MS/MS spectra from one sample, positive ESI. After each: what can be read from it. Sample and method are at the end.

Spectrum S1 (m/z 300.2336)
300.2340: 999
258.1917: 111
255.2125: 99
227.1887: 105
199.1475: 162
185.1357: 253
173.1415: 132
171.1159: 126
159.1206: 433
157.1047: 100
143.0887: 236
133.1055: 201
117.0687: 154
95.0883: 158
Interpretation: Ion formula probably C20H30NO+. Some main peaks are unassigned, so the spectrum may be mixed. Retention time: 6.0 min.

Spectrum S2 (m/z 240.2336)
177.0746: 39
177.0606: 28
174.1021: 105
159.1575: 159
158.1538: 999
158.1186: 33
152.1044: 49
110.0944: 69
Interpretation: Ion C15H30NO+, likely [M+H]+ of C15H29NO; structure open. A better scan would help confirm this. Confidence 0.81. Retention time: 6.1 min.
Annotated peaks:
- 158.1538: C9H20NO+ loss of C6H10

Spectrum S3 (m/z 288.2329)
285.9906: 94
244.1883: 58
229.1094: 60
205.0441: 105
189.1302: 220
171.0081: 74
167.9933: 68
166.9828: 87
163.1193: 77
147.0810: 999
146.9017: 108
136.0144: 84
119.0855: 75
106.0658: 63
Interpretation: Ion formula probably C19H30NO+. A better scan would help confirm this. Confidence 0.80. Retention time: 6.2 min.
Annotated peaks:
- 106.0658: C7H8N+ loss of C12H22O
- 119.0855: C9H11+ loss of C10H19NO
- 147.0810: C10H11O+ loss of C9H19N

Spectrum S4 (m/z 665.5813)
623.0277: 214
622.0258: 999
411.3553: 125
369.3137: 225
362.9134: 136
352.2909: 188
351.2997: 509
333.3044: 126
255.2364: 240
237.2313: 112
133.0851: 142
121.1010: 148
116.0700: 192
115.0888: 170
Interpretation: Ion formula probably C40H77N2O5+. The call may need more than this one scan. Some main peaks are unassigned, so the spectrum may be mixed. Retention time: 6.4 min.

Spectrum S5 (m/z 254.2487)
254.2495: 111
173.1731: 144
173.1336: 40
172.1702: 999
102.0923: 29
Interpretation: Ion formula probably C16H32NO+. A better scan would help confirm this. Confidence 0.85. Retention time: 6.5 min.
Annotated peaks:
- 172.1702: C10H22NO+ loss of C6H10
- 254.2495: C16H32NO+ precursor
Possible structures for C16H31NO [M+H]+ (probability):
- 0.17 N-cyclohexyldecanamide, CCCCCCCCCC(=O)NC1CCCCC1
- 0.83 something else

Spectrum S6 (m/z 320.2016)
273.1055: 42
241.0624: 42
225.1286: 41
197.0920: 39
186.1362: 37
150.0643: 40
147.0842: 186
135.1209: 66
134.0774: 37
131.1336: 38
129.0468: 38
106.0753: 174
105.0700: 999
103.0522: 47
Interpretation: Ion formula probably C22H26NO+. A better scan would help confirm this. Confidence 0.81. Retention time: 6.8 min.
Annotated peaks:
- 105.0700: C8H9+
- 225.1286: C16H17O+ loss of C6H9N

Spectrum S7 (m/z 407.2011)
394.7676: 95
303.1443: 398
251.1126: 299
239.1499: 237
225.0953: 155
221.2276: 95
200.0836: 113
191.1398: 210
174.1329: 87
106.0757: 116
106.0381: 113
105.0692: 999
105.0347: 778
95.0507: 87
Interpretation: Tentative formulas, best first: C20H32NaO7+, score 0.10. Retention time: 6.8 min.

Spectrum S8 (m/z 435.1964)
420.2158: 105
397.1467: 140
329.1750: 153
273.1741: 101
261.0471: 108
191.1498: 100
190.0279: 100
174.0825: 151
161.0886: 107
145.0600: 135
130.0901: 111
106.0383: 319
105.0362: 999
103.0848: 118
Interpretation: By mass alone: 145.0600 C5H9N2O3+. Retention time: 6.8 min.

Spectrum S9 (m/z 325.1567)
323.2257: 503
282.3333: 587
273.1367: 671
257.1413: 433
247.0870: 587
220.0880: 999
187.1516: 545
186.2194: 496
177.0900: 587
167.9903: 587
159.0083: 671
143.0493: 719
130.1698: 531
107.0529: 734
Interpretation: Ion formula probably C22H22NaO+. This ion alone may not settle the call. Some main peaks are unassigned, so the spectrum may be mixed. Retention time: 6.9 min.

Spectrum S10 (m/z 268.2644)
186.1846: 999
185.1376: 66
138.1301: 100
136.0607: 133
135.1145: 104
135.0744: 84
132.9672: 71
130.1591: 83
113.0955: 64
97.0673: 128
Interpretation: Tentative formulas, best first: C17H34NO+, score 0.39. By mass alone: 130.1591 C8H20N+. Retention time: 6.9 min.

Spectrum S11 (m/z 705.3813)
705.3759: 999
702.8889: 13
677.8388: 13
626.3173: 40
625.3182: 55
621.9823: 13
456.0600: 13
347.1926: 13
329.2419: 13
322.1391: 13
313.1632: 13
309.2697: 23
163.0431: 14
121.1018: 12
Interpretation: By mass alone: 121.1018 C9H13+. Retention time: 7.0 min.

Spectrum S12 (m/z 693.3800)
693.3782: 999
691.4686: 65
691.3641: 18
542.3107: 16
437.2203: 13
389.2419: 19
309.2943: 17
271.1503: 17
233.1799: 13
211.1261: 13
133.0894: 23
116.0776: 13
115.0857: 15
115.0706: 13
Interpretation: By mass alone: 115.0857 C5H11N2O+. Retention time: 7.1 min.

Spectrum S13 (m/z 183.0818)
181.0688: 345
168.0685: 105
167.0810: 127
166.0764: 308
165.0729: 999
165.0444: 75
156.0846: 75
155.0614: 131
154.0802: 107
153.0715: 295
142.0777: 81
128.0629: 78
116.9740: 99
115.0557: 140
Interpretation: Mass differences fit CH2O to 153.0715. Retention time: 7.2 min.

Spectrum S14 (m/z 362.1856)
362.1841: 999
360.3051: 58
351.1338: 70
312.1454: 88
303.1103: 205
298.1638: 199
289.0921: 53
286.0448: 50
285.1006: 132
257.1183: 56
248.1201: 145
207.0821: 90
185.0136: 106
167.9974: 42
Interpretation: Mass differences fit C3H9N to 303.1103. Retention time: 7.3 min.

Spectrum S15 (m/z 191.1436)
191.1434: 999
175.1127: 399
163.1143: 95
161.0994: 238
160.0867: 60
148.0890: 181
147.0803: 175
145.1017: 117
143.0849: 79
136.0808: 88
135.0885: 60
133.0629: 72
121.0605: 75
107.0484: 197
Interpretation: Ion formula probably C13H19O+. Confidence 0.68. Retention time: 7.6 min.
Annotated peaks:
- 107.0484: C7H7O+ loss of C6H12
- 143.0849: C11H11+ loss of C2H8O
- 145.1017: C11H13+ loss of C2H6O
- 147.0803: C10H11O+ loss of C3H8
- 175.1127: C12H15O+ loss of CH4
- 191.1434: C13H19O+ precursor

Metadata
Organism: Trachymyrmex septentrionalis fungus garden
MS platform: maXis
Preparation in this study: Fungus gardens extracted with dichloromethane:methanol 2:1; UltiMate 3000 UPLC, Kinetex C18 1.7 um 50x2.1 mm column, maXis Q-TOF, ESI positive.
Latitude and longitude as deposited: 34.68 N, 78.60 W
Material: fungus garden
Extract: dichloromethane-methanol 2:1
Method: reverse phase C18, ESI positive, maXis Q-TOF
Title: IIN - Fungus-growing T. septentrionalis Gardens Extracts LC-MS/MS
Tags: Trachymyrmex septentrionalis, Fungus-growing ants
